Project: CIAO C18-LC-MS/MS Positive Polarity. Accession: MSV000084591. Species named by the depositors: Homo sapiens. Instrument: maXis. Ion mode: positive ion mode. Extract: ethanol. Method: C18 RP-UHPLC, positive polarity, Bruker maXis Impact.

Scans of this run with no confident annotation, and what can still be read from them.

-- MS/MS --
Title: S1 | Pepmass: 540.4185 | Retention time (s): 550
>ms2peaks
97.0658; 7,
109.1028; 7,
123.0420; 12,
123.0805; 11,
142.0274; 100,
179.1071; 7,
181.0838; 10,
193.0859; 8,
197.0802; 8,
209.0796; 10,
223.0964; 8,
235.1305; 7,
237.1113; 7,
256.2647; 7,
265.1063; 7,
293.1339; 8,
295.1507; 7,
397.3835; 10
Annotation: Small ions: 109.1028 C8H13+.

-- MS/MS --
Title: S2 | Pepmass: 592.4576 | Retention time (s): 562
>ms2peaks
121.1023; 10 C9H13+,
123.0431; 28,
123.0812; 18,
126.0565; 63 C6H8NO2+,
137.0583; 12,
138.0562; 100 C7H8NO2+,
144.0669; 25 C6H10NO3+,
168.0678; 39 C8H10NO3+,
181.0836; 17,
186.0777; 39 C8H12NO4+,
195.0996; 14,
197.0791; 13,
204.0877; 84 C8H14NO5+,
209.0797; 12,
237.1116; 11,
255.1213; 25,
295.1531; 10,
329.1594; 16
Annotation: Ion formula probably C35H62NO6+. Likely class: Steroids and steroid derivatives. Estimated probability 0.79.

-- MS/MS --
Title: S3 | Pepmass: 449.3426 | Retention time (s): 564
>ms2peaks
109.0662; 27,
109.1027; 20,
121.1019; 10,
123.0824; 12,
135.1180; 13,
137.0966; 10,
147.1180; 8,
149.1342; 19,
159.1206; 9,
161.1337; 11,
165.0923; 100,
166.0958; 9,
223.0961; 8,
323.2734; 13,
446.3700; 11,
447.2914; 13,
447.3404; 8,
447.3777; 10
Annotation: Tentative formulas, best first: C31H45O2+, score 0.66. If C31H45O2+: peaks explained: 165.0923 C10H13O2+, 161.1337 C12H17+, 149.1342 C11H17+, 147.1180 C11H15+, 137.0966 C9H13O+, 135.1180 C10H15+, 121.1019 C9H13+, 109.1027 C8H13+, 109.0662 C7H9O+.

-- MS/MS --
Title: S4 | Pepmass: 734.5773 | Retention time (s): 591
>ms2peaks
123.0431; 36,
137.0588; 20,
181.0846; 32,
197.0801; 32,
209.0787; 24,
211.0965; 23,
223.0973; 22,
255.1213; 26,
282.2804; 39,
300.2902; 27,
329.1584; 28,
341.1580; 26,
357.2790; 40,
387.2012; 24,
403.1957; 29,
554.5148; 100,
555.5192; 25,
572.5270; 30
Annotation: Ion formula probably C40H80NO10+. A better scan would help confirm this.

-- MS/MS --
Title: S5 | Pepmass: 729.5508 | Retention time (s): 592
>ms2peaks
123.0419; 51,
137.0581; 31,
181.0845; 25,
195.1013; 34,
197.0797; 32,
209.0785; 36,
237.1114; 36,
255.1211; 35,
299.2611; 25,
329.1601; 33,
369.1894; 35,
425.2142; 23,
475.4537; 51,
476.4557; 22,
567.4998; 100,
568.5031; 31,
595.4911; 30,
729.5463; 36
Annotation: Ion formula probably C41H77O10+. This ion alone may not settle the call.

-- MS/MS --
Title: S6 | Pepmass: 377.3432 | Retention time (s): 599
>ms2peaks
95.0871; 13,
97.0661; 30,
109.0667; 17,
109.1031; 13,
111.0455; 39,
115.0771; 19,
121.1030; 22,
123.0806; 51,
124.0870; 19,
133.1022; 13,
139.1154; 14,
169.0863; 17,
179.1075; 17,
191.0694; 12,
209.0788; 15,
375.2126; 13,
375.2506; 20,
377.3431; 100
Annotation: Tentative formulas, best first: C25H45O2+, score 0.64. If C25H45O2+: fragment formulas: 179.1075 C11H15O2+, 133.1022 C10H13+, 121.1030 C9H13+, 115.0771 C6H11O2+, 111.0455 C6H7O2+, 109.1031 C8H13+, 109.0667 C7H9O+, 97.0661 C6H9O+, 95.0871 C7H11+.

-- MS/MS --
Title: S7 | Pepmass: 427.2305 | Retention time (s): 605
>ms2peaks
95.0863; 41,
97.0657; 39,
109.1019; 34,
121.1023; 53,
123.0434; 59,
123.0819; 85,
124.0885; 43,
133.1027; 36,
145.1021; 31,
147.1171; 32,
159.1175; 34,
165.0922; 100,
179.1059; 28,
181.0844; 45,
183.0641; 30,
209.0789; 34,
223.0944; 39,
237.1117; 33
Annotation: Small ions: 159.1175 C12H15+, 145.1021 C11H13+, 133.1027 C10H13+, 121.1023 C9H13+, 109.1019 C8H13+, 95.0863 C7H11+.

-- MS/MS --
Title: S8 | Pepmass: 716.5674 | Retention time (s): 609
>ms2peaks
123.0422; 4,
197.0788; 3,
209.0800; 3,
252.2701; 24 C17H34N+,
253.2717; 3,
255.1211; 5,
264.2699; 100 C18H34N+,
265.2737; 19,
272.2596; 6 C16H34NO2+,
282.2811; 13 C18H36NO+,
414.3021; 4,
506.4934; 7,
518.4937; 26,
519.4988; 8,
520.5063; 6,
536.5035; 15,
537.5076; 6,
698.5565; 6
Annotation: Tentatively the lipid HexCer 34:1;O3 (C40H77NO9, [M+H]+). A better scan would help confirm this. Estimated probability 0.69.
